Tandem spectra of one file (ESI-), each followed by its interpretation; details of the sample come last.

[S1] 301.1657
STRONG, 20-100%: 59.014 [C2H3O2-]; 76.032 [C6H4-•]; 121.029 [C7H5O2-]; 129.057; 199.197; 219.164; 301.167 [C15H25O6- (precursor)]
ID: Ion formula C15H25O6-; adduct and structure open. This scan alone may not settle the call. The spectrum may be mixed. Retention 26.3 min. CE 30.

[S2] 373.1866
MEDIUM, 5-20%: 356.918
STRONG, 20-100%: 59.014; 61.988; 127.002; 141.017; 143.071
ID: Ion formula probably C18H29O8-. This scan alone may not settle the call. Some main peaks are unassigned, so the spectrum may be mixed. The spectrum may be mixed. Retention 26.3 min. CE 30.

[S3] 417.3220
MEDIUM, 5-20%: 51.385; 64.085; 91.823; 137.131; 183.458
STRONG, 20-100%: 59.014 [C2H3O2-]
ID: Ion formula probably C23H45O6-. The spectrum may be mixed. Retention 26.3 min. CE 30.

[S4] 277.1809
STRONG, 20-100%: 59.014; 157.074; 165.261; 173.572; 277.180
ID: Ion formula probably C17H25O3-. This scan alone may not settle the call. Retention 26.3 min. CE 30.

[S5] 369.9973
MEDIUM, 5-20%: 61.023
STRONG, 20-100%: 59.014 [C2H3O2-]; 61.988; 141.017 [C4H4F3O2-]; 287.994 [C11H5F3NO3S- (loss of C2HF3)]
ID: Ion formula probably C13H6F6NO3S-. This scan alone may not settle the call. Retention 26.3 min. CE 30.

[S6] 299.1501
STRONG, 20-100%: 59.014 [C2H3O2-]; 72.993 [C2HO3-]; 87.009 [C3H3O3-]; 217.004
ID: Ion formula probably C15H23O6-. This scan alone may not settle the call. The spectrum may be mixed. Retention 26.3 min. CE 30.

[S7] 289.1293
MEDIUM, 5-20%: 60.017; 204.974; 228.975
STRONG, 20-100%: 59.014 [C2H3O2-]
ID: Ion formula probably C13H21O7-. This scan alone may not settle the call. The spectrum may be mixed. Retention 26.3 min. CE 30.

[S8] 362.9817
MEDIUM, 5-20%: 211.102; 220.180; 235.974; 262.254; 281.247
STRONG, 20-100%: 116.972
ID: Reads as inorganic or metal-containing ion. The spectrum may be mixed. Retention 26.3 min. CE 30.

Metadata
Sample origin: Caenorhabditis elegans
Acquired on: Thermo Orbitrap ID-X Tribrid
Time: day 1 adult
Method: negative mode lipidomics, C18
Material: whole worms (day 1 adults)
Genotype: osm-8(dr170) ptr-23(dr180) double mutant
Medium: NGM plates with OP50, 51 mM NaCl
This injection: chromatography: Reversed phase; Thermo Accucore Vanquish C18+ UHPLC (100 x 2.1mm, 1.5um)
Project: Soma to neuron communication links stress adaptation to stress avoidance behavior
